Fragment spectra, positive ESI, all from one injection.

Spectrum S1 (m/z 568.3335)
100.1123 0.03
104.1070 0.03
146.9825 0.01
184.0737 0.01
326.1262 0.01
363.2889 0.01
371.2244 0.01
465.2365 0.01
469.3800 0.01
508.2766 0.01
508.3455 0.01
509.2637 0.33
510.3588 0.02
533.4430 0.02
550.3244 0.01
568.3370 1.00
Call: Likely formula C28H52NO7P ([M+Na]+, ion C28H52NNaO7P+). Estimated probability 0.85. Eluted at 97 s.
Assigned peaks: 100.1123 C6H14N+; 104.1070 C5H14NO+; 146.9825 C2H5NaO4P+; 509.2637 C25H43NaO7P+ (loss of C3H9N); 568.3370 precursor

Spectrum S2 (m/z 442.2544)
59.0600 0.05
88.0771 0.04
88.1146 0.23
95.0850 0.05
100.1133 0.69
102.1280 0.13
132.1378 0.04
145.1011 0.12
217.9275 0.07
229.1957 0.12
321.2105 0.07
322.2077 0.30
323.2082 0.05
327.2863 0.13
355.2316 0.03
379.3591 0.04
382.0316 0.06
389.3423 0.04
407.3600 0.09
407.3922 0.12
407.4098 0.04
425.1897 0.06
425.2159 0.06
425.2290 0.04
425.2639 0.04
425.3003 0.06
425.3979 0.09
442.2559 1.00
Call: Low-mass fragments fit 145.1011 C11H13+, 132.1378 C7H18NO+, 102.1280 C6H16N+, 95.0850 C7H11+, 59.0600 C2H7N2+. Eluted at 178 s.

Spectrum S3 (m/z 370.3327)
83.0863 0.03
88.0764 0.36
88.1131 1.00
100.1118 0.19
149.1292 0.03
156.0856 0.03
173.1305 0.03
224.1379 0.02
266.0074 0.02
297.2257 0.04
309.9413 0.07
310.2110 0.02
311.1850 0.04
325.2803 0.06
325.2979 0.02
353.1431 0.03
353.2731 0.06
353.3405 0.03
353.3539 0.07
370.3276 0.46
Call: Best ion formula, uncertain: C22H44NO3+. Eluted at 180 s.

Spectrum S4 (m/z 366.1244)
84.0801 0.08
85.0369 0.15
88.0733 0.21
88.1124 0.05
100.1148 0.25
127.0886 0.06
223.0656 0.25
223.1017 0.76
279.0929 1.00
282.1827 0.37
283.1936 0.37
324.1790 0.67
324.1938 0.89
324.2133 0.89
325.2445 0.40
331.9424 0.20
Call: Low-mass fragments fit 88.1124 C5H14N+, 84.0801 C5H10N+. Eluted at 190 s.

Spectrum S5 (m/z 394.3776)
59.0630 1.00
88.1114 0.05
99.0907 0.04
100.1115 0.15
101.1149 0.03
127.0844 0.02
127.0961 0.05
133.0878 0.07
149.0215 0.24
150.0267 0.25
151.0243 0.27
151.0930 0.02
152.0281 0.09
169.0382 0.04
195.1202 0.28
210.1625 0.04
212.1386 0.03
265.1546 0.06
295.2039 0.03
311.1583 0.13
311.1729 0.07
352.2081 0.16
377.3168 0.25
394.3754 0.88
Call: Low-mass fragments fit 100.1115 C6H14N+, 88.1114 C5H14N+. Eluted at 229 s.

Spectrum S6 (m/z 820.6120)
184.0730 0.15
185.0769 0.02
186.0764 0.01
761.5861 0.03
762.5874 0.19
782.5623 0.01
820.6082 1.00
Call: Tentatively the lipid PC O-40:7 (C48H84NO7P, [M+H]+). The selected precursor is its M+2 isotope peak. Estimated probability 0.58. Eluted at 400 s.

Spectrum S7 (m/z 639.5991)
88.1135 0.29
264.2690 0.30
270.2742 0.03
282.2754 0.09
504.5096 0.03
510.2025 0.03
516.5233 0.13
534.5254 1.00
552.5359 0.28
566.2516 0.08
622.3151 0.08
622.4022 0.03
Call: Ranked ion formulas (unconfirmed): C39H79N2O4+ (54% of fragment height). Eluted at 427 s.

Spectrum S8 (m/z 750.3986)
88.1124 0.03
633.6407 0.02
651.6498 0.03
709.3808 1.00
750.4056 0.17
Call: Ranked ion formulas (unconfirmed): C37H61NNaO13+ (68% of fragment height). Eluted at 537 s.

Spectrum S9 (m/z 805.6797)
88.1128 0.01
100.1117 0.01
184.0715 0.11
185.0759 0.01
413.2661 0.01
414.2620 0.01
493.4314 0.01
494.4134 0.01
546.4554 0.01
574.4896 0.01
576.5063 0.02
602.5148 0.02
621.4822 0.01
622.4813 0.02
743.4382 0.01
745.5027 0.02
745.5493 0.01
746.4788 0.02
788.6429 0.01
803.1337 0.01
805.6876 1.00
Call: Low-mass fragments fit 100.1117 C6H14N+, 88.1128 C5H14N+. Eluted at 537 s.

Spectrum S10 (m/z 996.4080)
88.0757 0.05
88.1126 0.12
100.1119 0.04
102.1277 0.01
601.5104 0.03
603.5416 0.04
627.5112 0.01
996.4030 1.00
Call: Low-mass fragments fit 102.1277 C6H16N+, 100.1119 C6H14N+, 88.1126 C5H14N+, 88.0757 C4H10NO+. Eluted at 625 s.

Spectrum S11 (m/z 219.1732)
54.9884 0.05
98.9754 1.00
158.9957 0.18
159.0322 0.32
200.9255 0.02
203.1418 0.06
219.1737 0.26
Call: Best ion formula, uncertain: C15H23O+. This spectrum alone may not be enough to confirm it. Some main peaks are unassigned, so the spectrum may be mixed. Eluted at 682 s.

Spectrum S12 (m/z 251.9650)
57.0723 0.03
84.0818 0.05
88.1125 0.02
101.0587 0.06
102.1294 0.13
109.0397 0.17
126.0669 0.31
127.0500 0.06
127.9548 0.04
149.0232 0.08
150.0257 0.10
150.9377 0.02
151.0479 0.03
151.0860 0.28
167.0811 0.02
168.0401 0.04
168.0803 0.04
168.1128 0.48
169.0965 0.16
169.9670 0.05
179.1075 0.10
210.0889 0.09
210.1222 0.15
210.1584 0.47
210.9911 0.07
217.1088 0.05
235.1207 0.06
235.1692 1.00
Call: No annotation. Eluted at 768 s.

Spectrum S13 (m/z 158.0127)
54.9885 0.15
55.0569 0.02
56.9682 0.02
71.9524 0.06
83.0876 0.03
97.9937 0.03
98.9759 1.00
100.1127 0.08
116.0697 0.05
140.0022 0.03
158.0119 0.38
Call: Reads as inorganic or metal-containing ion. Estimated probability 0.80. Eluted at 836 s.

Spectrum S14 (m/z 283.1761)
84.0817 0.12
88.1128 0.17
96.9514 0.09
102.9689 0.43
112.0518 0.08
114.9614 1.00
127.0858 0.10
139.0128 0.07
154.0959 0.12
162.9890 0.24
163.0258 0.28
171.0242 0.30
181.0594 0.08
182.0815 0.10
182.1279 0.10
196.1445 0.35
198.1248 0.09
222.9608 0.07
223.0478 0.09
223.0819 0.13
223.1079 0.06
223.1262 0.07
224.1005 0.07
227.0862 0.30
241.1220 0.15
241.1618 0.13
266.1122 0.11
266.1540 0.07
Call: Low-mass fragments fit 139.0128 C5H3N2O3+, 88.1128 C5H14N+. Eluted at 840 s.

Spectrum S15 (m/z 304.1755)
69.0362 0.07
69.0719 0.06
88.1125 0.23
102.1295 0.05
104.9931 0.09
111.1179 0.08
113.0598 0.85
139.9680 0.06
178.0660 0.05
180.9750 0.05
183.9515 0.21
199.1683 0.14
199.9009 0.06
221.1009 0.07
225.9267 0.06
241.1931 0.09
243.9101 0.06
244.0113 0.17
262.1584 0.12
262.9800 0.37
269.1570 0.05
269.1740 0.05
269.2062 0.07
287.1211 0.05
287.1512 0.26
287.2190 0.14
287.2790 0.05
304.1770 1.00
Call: Ion formula C14H26NO6+; adduct and structure open. Eluted at 843 s.

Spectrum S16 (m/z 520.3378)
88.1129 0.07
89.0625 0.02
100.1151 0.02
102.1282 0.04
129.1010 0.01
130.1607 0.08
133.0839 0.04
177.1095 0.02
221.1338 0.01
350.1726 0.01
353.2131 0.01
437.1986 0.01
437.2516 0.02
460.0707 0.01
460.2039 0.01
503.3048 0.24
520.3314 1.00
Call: Low-mass fragments fit 102.1282 C6H16N+, 88.1129 C5H14N+. Eluted at 950 s.

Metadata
Run type: pooled QC
Method: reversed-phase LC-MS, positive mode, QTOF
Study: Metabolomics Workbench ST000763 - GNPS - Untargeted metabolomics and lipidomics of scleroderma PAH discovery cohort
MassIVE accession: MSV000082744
